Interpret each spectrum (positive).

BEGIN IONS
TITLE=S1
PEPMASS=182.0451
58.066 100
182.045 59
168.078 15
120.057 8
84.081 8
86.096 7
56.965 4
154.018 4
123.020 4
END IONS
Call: Tentative formulas, best first: C8H8NO4+ (35% of fragment height). RT = 0.3 min

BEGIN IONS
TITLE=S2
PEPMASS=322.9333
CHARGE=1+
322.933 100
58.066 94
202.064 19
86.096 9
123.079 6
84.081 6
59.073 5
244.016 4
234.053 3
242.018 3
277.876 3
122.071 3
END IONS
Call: Fragments with one fitting formula: 86.096 C5H12N+, 84.081 C5H10N+, 58.066 C3H8N+. RT = 0.3 min

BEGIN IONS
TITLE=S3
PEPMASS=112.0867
95.060 100 C5H7N2+ (NH3 lost)
107.001 35
112.087 26 C5H10N3+ precursor
102.022 18
83.060 8 C4H7N2+ (CH3N lost)
88.990 7
70.980 3
68.050 3
END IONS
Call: [M+H]+ of C5H9N3; best candidate, uncertain: Histamine, NCCc1c[nH]cn1. RT = 0.3 min.
Possible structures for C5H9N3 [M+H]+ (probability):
  Histamine, NCCc1c[nH]cn1 0.67
  none of these 0.33

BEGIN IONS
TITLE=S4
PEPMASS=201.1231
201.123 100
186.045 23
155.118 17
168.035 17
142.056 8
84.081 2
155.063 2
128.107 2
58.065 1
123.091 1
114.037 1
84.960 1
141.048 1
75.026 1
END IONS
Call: The ion is C9H17N2O3+. Another ion of the same compound would help confirm this. RT = 0.3 min

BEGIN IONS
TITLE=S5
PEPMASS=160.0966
160.097 100 C7H14NO3+ precursor
116.047 48
58.066 41 C3H8N+
101.060 10 C5H9O2+ (C2H5NO lost)
88.076 7 C4H10NO+ (C3H4O2 lost)
60.081 5 C3H10N+
150.007 5
114.091 4 C6H12NO+ (CH2O2 lost)
84.960 3
86.096 3 C5H12N+ (C2H2O3 lost)
56.965 2
END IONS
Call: Tentatively C2:0 N-Acyl 5-aminovaleric acid, CC(=O)NCCCCC(=O)O or a related isomer (C7H13NO3, [M+H]+). RT = 0.3 min.
Possible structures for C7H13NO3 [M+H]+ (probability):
  C2:0 N-Acyl 5-aminovaleric acid, CC(=O)NCCCCC(=O)O 0.44
  none of these 0.56

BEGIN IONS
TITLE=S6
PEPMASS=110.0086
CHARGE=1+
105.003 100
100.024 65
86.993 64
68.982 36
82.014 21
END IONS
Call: Probably not a sample metabolite as such: magnesium adduct ion, MgC3H4NO2+. RT = 0.2 min

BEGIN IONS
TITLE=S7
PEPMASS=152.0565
152.057 100 C5H6N5O+ precursor
110.035 3 C4H4N3O+ (CH2N2 lost)
128.045 3
135.030 3 C5H3N4O+ (NH3 lost)
134.060 1
109.051 1 C4H5N4+ (HNCO lost)
70.065 1
108.011 1
106.065 1
END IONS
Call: The ion is C5H6N5O+. A better scan would help confirm this. RT = 0.4 min

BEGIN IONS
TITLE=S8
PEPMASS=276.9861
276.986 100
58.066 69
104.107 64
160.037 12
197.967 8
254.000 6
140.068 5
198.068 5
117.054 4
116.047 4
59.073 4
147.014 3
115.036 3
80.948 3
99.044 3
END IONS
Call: Fragments with one fitting formula: 58.066 C3H8N+. RT = 0.3 min

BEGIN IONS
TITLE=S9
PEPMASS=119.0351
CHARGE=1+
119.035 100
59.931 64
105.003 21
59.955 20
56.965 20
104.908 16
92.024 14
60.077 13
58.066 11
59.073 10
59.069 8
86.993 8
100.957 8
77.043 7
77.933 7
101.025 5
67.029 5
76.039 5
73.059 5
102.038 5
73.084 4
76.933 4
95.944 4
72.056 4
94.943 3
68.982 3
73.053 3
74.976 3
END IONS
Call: The ion is C5H3N4+. Another ion of the same compound would help confirm this. RT = 0.3 min

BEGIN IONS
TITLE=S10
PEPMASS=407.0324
86.096 100 C5H12N+
407.032 27 C15H25Br2N2O+ precursor
58.066 27 C3H8N+
END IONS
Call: Ion C15H25Br2N2O+, likely [M+H]+ of C15H24Br2N2O; structure open. RT = 0.3 min.
Possible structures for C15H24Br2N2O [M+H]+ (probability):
  Aplysamine-1, CN(C)CCCOc1c(Br)cc(CCN(C)C)cc1Br 0.46
  CNCCCc1cc(Br)c(OCCCN(C)C)c(Br)c1 (in silico) 0.03
  none of these 0.51

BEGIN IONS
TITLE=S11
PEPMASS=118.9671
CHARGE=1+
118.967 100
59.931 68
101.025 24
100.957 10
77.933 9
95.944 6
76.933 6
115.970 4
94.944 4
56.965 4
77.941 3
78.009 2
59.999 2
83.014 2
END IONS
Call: Reads as inorganic or metal-containing ion. RT = 0.2 min

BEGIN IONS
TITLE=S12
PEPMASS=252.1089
136.062 100 C5H6N5+
104.107 26
117.054 7 C5H9O3+
132.102 4
END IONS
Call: Likely Deoxyadenosine, Nc1ncnc2c1ncn2C1CC(O)C(CO)O1 or a close isomer (C10H13N5O3, [M+H]+). RT = 0.4 min.
Possible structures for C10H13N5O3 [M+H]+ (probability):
  Deoxyadenosine, Nc1ncnc2c1ncn2C1CC(O)C(CO)O1 0.26
  none of these 0.74

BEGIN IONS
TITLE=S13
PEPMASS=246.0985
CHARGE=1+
246.098 100 C11H12N5O2+ precursor
187.050 50 C10H7N2O2+ (CH5N3 lost)
217.072 49 C10H9N4O2+ (CH3N lost)
229.072 41 C11H9N4O2+ (NH3 lost)
203.093 29 C10H11N4O+ (HNCO lost)
193.061 28
176.082 10 C9H10N3O+ (C2H2N2O lost)
186.067 8 C10H8N3O+ (CH4N2O lost)
133.076 8 C8H9N2+
158.071 8 C9H8N3+ (C2H4N2O2 lost)
147.056 6 C8H7N2O+ (C3H5N3O lost)
126.898 5
196.800 5
66.908 5
END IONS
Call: [M+H]+ of C11H11N5O2; best candidate, uncertain: N=C1NC(=O)C(=C2CCNC(=O)c3[nH]ccc32)N1. RT = 0.1 min.
Possible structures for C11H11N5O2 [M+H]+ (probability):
  N=C1NC(=O)C(=C2CCNC(=O)c3[nH]ccc32)N1 0.58
  NC1=NC(=C2CNC(=O)c3[nH]ccc3C2)C(=O)N1 0.06
  none of these 0.36

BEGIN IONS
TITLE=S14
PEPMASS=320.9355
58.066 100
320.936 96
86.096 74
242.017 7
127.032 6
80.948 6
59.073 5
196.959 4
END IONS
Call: Fragments with one fitting formula: 86.096 C5H12N+, 58.066 C3H8N+. RT = 0.3 min

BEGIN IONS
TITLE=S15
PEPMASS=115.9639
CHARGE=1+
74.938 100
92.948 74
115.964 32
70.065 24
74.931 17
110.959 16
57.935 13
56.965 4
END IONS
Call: Reads as inorganic or metal-containing ion. RT = 0.2 min

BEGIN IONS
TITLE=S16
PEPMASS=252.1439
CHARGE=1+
104.107 100 C5H14NO+
252.144 71 C10H22NO6+ precursor
136.062 57
132.102 18 C6H14NO2+
140.053 9
117.054 4
END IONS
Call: Ion C10H22NO6+, likely [M]+ of C10H22NO6; structure open. RT = 0.3 min.
Possible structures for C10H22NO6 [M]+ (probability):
  C[N+](C)(C)CCOC(=O)C(O)C(O)C(O)CO (in silico) 0.20
  none of these 0.80

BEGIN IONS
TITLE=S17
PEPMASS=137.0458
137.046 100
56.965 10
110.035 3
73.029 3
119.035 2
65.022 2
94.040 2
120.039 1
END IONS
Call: Ion C5H5N4O+, likely [M+H]+ of C5H4N4O; structure open. RT = 0.4 min

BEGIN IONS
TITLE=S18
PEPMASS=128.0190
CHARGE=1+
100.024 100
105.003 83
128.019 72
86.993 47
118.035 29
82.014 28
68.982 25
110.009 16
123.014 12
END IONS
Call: Probably not a sample metabolite as such: magnesium adduct ion, MgC3H6NO3+. RT = 0.2 min

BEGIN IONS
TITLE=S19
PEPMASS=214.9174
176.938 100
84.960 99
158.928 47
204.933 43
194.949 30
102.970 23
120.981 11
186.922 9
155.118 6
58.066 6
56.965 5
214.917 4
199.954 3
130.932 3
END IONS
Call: Reads as inorganic or metal-containing ion. RT = 0.3 min

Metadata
Source given for the study: environmental samples
Instrument: Q Exactive
Study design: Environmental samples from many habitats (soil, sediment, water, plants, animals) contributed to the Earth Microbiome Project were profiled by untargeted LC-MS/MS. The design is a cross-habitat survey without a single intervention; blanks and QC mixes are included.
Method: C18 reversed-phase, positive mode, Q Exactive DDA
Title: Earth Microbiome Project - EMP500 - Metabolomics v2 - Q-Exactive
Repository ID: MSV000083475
